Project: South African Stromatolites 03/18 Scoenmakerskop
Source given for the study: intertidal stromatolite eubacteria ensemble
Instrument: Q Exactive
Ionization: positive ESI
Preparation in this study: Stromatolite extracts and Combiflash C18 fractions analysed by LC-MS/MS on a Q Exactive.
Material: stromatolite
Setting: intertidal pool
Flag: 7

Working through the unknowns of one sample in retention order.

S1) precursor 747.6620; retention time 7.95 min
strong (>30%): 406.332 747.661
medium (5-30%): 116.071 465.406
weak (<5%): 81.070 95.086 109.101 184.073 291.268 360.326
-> Fragments with one fitting formula: 116.071 C5H10NO2+, 109.101 C8H13+, 95.086 C7H11+, 81.070 C6H9+. Ranked ion formulas (unconfirmed): C46H87N2O5+ (96% of fragment height).

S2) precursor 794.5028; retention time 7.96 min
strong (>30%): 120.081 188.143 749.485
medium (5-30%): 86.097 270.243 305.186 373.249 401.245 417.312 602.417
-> Fragments with one fitting formula: 120.081 C8H10N+, 86.097 C5H12N+.

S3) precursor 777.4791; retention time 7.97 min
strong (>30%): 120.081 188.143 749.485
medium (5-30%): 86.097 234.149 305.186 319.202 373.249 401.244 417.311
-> Ion C44H65N4O8+, likely [M+H]+ of C44H64N4O8; structure open. This scan alone may not settle the call.
Peaks: 86.097 = C5H12N+; 120.081 = C8H10N+; 188.143 = C13H18N+; 234.149 = C14H20NO2+; 305.186 = C17H25N2O3+; 319.202 = C18H27N2O3+; 373.249 = C22H33N2O3+; 401.244 = C23H33N2O4+; 417.311 = C25H41N2O3+; 749.485 = C43H65N4O7+ (loss of CO)

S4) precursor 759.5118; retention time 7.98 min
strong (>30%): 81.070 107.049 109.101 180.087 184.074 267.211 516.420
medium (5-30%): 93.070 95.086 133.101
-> Fragments with one fitting formula: 133.101 C10H13+, 109.101 C8H13+, 107.049 C7H7O+, 95.086 C7H11+, 93.070 C7H9+, 81.070 C6H9+.

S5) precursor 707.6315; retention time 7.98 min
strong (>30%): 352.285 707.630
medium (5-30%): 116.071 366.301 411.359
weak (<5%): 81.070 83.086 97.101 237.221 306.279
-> Fragments with one fitting formula: 116.071 C5H10NO2+, 97.101 C7H13+, 83.086 C6H11+. Ranked ion formulas (unconfirmed): C43H83N2O5+ (100% of fragment height).

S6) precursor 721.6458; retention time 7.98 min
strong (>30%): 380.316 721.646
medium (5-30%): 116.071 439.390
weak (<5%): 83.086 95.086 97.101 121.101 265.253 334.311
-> Fragments with one fitting formula: 121.101 C9H13+, 116.071 C5H10NO2+, 97.101 C7H13+, 83.086 C6H11+. Ranked ion formulas (unconfirmed): C44H85N2O5+ (100% of fragment height).

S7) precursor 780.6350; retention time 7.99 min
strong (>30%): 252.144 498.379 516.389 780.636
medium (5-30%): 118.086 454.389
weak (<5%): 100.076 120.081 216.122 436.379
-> Tentative composition C46H86NO8+.
Peaks: 100.076 = C5H10NO+; 118.086 = C5H12NO2+; 120.081 = C8H10N+; 252.144 = C10H22NO6+; 436.379 = C27H50NO3+; 454.389 = C27H52NO4+; 498.379 = C28H52NO6+; 516.389 = C28H54NO7+; 780.636 = precursor

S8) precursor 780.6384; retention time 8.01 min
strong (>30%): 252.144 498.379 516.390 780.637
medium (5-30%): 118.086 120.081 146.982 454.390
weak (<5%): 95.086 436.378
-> Tentative composition C46H86NO8+.
Peaks: 95.086 = C7H11+; 118.086 = C5H12NO2+; 120.081 = C8H10N+; 252.144 = C10H22NO6+; 436.378 = C27H50NO3+; 454.390 = C27H52NO4+; 498.379 = C28H52NO6+; 516.390 = C28H54NO7+; 780.637 = precursor

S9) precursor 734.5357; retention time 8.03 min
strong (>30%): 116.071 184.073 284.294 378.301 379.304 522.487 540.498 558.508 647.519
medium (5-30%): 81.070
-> Fragments with one fitting formula: 116.071 C5H10NO2+, 81.070 C6H9+.

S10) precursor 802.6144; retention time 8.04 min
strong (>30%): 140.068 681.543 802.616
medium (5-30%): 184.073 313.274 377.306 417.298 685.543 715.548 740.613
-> Not annotated.

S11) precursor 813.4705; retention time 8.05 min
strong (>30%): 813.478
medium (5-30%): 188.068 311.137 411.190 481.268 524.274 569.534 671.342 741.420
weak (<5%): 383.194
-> Not annotated.

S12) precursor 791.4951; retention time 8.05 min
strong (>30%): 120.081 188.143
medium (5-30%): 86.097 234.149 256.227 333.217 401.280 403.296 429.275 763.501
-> Ion C45H67N4O8+, likely [M+H]+ of C45H66N4O8; structure open.
Peaks: 86.097 = C5H12N+; 120.081 = C8H10N+; 188.143 = C13H18N+; 234.149 = C14H20NO2+; 256.227 = C15H30NO2+; 333.217 = C19H29N2O3+; 401.280 = C24H37N2O3+; 403.296 = C24H39N2O3+; 429.275 = C25H37N2O4+; 763.501 = C44H67N4O7+ (loss of CO)

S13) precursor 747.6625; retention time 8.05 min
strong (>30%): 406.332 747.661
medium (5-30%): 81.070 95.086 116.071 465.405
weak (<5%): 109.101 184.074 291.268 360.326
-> Fragments with one fitting formula: 116.071 C5H10NO2+, 109.101 C8H13+, 95.086 C7H11+, 81.070 C6H9+. Ranked ion formulas (unconfirmed): C46H87N2O5+ (100% of fragment height).

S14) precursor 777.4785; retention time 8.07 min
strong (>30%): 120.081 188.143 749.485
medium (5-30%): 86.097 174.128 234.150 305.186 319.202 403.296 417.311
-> Tentative composition C44H65N4O8+.
Peaks: 86.097 = C5H12N+; 120.081 = C8H10N+; 174.128 = C12H16N+; 188.143 = C13H18N+; 234.150 = C14H20NO2+; 305.186 = C17H25N2O3+; 319.202 = C18H27N2O3+; 403.296 = C24H39N2O3+; 417.311 = C25H41N2O3+; 749.485 = C43H65N4O7+ (loss of CO)

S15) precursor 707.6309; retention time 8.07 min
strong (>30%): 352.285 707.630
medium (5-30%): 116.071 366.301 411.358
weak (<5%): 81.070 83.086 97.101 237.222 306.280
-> Fragments with one fitting formula: 116.071 C5H10NO2+, 97.101 C7H13+, 83.086 C6H11+. Ranked ion formulas (unconfirmed): C43H83N2O5+ (100% of fragment height).

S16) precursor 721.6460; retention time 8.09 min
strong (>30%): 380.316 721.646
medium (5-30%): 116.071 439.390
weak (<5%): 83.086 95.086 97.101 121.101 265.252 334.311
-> Fragments with one fitting formula: 116.071 C5H10NO2+, 97.101 C7H13+, 83.086 C6H11+. Ranked ion formulas (unconfirmed): C44H85N2O5+ (100% of fragment height).

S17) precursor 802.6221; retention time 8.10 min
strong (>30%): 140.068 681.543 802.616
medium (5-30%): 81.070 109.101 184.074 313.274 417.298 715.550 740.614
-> Fragments with one fitting formula: 109.101 C8H13+, 81.070 C6H9+.

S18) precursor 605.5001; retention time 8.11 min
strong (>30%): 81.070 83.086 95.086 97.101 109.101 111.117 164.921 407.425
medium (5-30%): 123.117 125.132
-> [M+H]+ of C34H68O8; a weak lead is CC(O)CCCCCCCCCCCCCCCCCCCCCCCC(O)CCOC1OC(CO)C(O)C(O)C1O or something close to it. Likely class: Fatty Acyls.
Peaks: 81.070 = C6H9+; 83.086 = C6H11+; 95.086 = C7H11+; 97.101 = C7H13+; 109.101 = C8H13+; 111.117 = C8H15+; 123.117 = C9H15+; 125.132 = C9H17+; 407.425 = C28H55O+
Ranked candidates for C34H68O8 [M+H]+: CC(O)CCCCCCCCCCCCCCCCCCCCCCCC(O)CCOC1OC(CO)C(O)C(O)C1O, p=0.55; CC(CCCCCCCCCCCCCCCCCCCCCCCC(O)CCO)OC1OC(CO)C(O)C(O)C1O (in silico), p=0.03; something else, p=0.42

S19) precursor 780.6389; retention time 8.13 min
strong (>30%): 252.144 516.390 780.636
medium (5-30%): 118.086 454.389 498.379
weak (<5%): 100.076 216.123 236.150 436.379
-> Tentative composition C46H86NO8+.
Peaks: 100.076 = C5H10NO+; 118.086 = C5H12NO2+; 216.123 = C10H18NO4+; 236.150 = C10H22NO5+; 252.144 = C10H22NO6+; 436.379 = C27H50NO3+; 454.389 = C27H52NO4+; 498.379 = C28H52NO6+; 516.390 = C28H54NO7+; 780.636 = precursor

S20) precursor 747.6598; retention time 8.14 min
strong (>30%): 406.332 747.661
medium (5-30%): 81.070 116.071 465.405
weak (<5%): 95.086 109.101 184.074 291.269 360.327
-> Fragments with one fitting formula: 116.071 C5H10NO2+, 109.101 C8H13+, 95.086 C7H11+, 81.070 C6H9+. Ranked ion formulas (unconfirmed): C46H87N2O5+ (97% of fragment height).

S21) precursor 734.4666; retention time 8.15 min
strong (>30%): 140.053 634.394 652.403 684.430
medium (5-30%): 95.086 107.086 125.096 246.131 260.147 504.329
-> Fragments with one fitting formula: 125.096 C8H13O+, 107.086 C8H11+, 95.086 C7H11+. Ranked ion formulas (unconfirmed): C41H68NO8S+ (100% of fragment height).

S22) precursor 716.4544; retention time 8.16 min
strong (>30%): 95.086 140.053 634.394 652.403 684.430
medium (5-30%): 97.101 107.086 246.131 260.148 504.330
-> Mass differences fit CH4O to 684.430. Fragments with one fitting formula: 107.086 C8H11+, 97.101 C7H13+, 95.086 C7H11+.

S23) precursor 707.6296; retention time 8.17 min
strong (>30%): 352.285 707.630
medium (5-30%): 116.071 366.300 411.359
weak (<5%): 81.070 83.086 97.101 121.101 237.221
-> Fragments with one fitting formula: 121.101 C9H13+, 116.071 C5H10NO2+, 97.101 C7H13+, 83.086 C6H11+, 81.070 C6H9+. Ranked ion formulas (unconfirmed): C43H83N2O5+ (96% of fragment height).

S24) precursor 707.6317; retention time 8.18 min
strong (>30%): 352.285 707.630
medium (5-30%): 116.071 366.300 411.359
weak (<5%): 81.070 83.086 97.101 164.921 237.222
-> Fragments with one fitting formula: 116.071 C5H10NO2+, 97.101 C7H13+, 83.086 C6H11+. Ranked ion formulas (unconfirmed): C43H83N2O5+ (96% of fragment height).

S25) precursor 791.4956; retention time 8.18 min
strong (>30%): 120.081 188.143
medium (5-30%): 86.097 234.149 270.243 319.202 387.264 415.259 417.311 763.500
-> Tentative composition C45H67N4O8+.
Peaks: 86.097 = C5H12N+; 120.081 = C8H10N+; 188.143 = C13H18N+; 234.149 = C14H20NO2+; 270.243 = C16H32NO2+; 319.202 = C18H27N2O3+; 387.264 = C23H35N2O3+; 415.259 = C24H35N2O4+; 417.311 = C25H41N2O3+; 763.500 = C44H67N4O7+ (loss of CO)

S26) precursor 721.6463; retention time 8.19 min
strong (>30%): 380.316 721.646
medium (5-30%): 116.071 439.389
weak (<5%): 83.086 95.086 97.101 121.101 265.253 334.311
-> Fragments with one fitting formula: 116.071 C5H10NO2+, 97.101 C7H13+, 95.086 C7H11+, 83.086 C6H11+. Ranked ion formulas (unconfirmed): C44H85N2O5+ (100% of fragment height).

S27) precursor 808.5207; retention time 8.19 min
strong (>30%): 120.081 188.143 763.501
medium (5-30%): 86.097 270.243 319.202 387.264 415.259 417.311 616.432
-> Tentative composition C45H70N5O8+. This scan alone may not settle the call.
Peaks: 86.097 = C5H12N+; 120.081 = C8H10N+; 188.143 = C13H18N+; 270.243 = C16H32NO2+; 319.202 = C18H27N2O3+; 387.264 = C23H35N2O3+; 415.259 = C24H35N2O4+; 417.311 = C25H41N2O3+; 616.432 = C35H58N3O6+; 763.501 = C44H67N4O7+ (loss of CH3NO)

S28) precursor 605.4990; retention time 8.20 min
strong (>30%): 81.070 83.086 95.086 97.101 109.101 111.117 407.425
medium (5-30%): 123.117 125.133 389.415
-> [M+H]+ of C34H68O8; a weak lead is CC(O)CCCCCCCCCCCCCCCCCCCCCCCC(O)CCOC1OC(CO)C(O)C(O)C1O or something close to it. Likely class: Fatty Acyls.
Peaks: 81.070 = C6H9+; 83.086 = C6H11+; 95.086 = C7H11+; 97.101 = C7H13+; 109.101 = C8H13+; 111.117 = C8H15+; 123.117 = C9H15+; 125.133 = C9H17+; 407.425 = C28H55O+
Ranked candidates for C34H68O8 [M+H]+: CC(O)CCCCCCCCCCCCCCCCCCCCCCCC(O)CCOC1OC(CO)C(O)C(O)C1O, p=0.55; CC(CCCCCCCCCCCCCCCCCCCCCCCC(O)CCO)OC1OC(CO)C(O)C(O)C1O (in silico), p=0.03; something else, p=0.42

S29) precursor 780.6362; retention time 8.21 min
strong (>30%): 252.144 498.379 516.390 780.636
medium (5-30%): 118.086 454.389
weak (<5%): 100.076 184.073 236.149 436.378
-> Tentative composition C46H86NO8+.
Peaks: 100.076 = C5H10NO+; 118.086 = C5H12NO2+; 236.149 = C10H22NO5+; 252.144 = C10H22NO6+; 436.378 = C27H50NO3+; 454.389 = C27H52NO4+; 498.379 = C28H52NO6+; 516.390 = C28H54NO7+; 780.636 = precursor

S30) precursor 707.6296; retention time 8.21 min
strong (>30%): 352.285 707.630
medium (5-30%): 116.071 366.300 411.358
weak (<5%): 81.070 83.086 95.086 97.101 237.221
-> Fragments with one fitting formula: 116.071 C5H10NO2+, 97.101 C7H13+, 95.086 C7H11+, 83.086 C6H11+. Ranked ion formulas (unconfirmed): C43H83N2O5+ (93% of fragment height).
